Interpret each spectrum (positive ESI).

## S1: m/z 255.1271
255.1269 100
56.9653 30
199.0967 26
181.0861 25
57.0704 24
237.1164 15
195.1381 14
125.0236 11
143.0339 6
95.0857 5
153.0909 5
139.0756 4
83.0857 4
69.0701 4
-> Precursor loses H2O to 237.1164. Small ions: 95.0857 C7H11+, 83.0857 C6H11+, 69.0701 C5H9+, 57.0704 C4H9+. Observed at 5.0 min.

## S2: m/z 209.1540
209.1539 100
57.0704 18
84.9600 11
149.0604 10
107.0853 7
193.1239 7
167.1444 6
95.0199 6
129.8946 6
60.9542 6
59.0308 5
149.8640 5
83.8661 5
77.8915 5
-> Ion formula probably C13H21O2+. Observed at 5.1 min.

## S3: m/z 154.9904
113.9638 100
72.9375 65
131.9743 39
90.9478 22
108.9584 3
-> Likely inorganic or metal-containing ion. Observed at 5.2 min.

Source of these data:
Species: Pseudomonas psychrophila
Acquired on: Q Exactive
Preparation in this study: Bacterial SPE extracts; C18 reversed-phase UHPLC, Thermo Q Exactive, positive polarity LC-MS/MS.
Method: C18 RP, positive, Q Exactive
Title: Pseudomonas psychrophila strain JB418 W and M
